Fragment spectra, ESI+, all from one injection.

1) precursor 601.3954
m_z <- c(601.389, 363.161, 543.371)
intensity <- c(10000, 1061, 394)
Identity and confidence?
[M+Na]+ of C30H58O10; a weak lead is CCCCCCCCCCCCCCCC(=O)OCCOCCOCCOCCOCCOCCOCC(=O)O or something close to it. A better scan would help confirm this. Estimated probability 0.69. Retention time: 8.6 min.
Structure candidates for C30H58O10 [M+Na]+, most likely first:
  CCCCCCCCCCCCCCCC(=O)OCCOCCOCCOCCOCCOCCOCC(=O)O: 69%
  none of these: 31%

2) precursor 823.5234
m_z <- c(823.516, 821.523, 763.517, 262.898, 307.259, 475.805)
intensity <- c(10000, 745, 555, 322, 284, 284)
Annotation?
Best ion formula, uncertain: C40H80KO14+. This ion alone may not settle the call. Retention time: 8.4 min.

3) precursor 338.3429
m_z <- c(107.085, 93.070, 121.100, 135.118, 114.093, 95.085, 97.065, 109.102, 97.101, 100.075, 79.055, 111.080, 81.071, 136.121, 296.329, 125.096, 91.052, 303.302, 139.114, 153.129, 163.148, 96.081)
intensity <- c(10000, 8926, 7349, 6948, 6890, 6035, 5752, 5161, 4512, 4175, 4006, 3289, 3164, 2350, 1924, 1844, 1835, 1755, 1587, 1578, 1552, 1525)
ion <- c("C8H11+", "C7H9+", "C9H13+", "C10H15+", NA, "C7H11+", "C6H9O+", "C8H13+", "C7H13+", "C5H10NO+", "C6H7+", "C7H11O+", "C6H9+", NA, "C20H42N+ (C2H2O lost)", "C8H13O+", "C7H7+", "C22H39+ (H2O + NH3 lost)", NA, NA, "C12H19+", "C6H10N+")
Identity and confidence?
Best ion formula, uncertain: C22H44NO+. Estimated probability 0.80. Retention time: 9.7 min.

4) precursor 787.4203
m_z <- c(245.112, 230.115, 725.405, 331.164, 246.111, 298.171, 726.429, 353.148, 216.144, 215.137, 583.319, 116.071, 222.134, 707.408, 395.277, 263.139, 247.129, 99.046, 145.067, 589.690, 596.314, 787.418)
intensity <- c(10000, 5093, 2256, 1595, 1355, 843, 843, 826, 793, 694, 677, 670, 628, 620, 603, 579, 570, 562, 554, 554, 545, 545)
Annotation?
Small ions: 116.071 C5H10NO2+, 99.046 C5H7O2+. Retention time: 4.1 min.

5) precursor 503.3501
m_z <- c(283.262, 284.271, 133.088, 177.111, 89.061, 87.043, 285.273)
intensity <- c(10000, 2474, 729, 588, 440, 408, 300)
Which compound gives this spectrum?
Tentative formulas, best first: C29H47N2O5+ (score 0.09, explains 90%). Retention time: 8.2 min.

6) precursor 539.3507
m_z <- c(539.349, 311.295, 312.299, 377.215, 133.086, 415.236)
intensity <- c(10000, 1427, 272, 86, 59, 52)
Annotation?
Tentative formulas, best first: C29H51N2O5S+ (score 0.09, explains 100%). Retention time: 9.0 min.

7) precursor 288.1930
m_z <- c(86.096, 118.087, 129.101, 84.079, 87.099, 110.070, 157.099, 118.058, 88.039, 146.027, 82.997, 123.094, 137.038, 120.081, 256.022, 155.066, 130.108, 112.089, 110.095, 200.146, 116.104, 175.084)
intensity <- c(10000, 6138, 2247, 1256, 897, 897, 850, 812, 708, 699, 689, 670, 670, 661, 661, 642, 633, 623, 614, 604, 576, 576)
ion <- c("C5H12N+", "C5H12NO2+", "C6H13N2O+", "C5H10N+", NA, "C5H8N3+", NA, NA, "C3H6NO2+", NA, NA, NA, NA, "C8H10N+", NA, NA, NA, NA, "C7H12N+", NA, NA, NA)
What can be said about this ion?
Best ion formula, uncertain: C13H26N3O4+. Likely class: Carboxylic acids and derivatives. Estimated probability 0.58. Retention time: 2.5 min.
Structure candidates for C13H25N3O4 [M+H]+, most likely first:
  Leu-Gly-Val, CC(C)CC(N)C(=O)NCC(=O)NC(C(=O)O)C(C)C: 32%
  Gly-Ile-Val, CCC(C)C(NC(=O)CN)C(=O)NC(C(=O)O)C(C)C: 6%
  Ile-Gly-Val, CCC(C)C(N)C(=O)NCC(=O)NC(C(=O)O)C(C)C: 5%
  Gly-Leu-Val, CC(C)CC(NC(=O)CN)C(=O)NC(C(=O)O)C(C)C: 4%
  none of these: 53%

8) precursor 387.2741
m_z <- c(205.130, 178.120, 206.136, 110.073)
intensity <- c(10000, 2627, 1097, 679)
ion <- c("C10H18N2NaO+", NA, NA, NA)
Annotation?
Best ion formula, uncertain: C20H36N4NaO2+. Estimated probability 0.78. Retention time: 3.7 min.

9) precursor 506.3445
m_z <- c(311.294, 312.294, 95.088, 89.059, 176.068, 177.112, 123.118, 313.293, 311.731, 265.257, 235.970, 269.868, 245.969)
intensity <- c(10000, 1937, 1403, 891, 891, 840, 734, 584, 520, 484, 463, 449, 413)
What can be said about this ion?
Small ions: 123.118 C9H15+, 89.059 C4H9O2+. Retention time: 9.0 min.

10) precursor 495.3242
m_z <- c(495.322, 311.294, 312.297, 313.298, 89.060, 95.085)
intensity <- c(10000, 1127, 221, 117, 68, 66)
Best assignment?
Tentative formulas, best first: C28H48O5P+ (score 0.15, explains 100%). Small ions: 89.060 C4H9O2+. Retention time: 9.0 min.

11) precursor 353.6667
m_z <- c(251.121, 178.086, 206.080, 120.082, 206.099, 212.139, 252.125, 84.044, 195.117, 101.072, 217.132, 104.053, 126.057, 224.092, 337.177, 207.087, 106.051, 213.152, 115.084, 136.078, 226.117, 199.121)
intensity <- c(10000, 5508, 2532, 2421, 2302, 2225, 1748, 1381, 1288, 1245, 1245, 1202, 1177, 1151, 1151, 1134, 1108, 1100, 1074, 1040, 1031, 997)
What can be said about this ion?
Small ions: 101.072 C4H9N2O+. Retention time: 3.1 min.

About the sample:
Instrument: maXis
Setting: bioreactor
Time: 0 h
Treatment: Chenodeoxycholic acid
Dataset: Bile Acid Bioreactor Samples
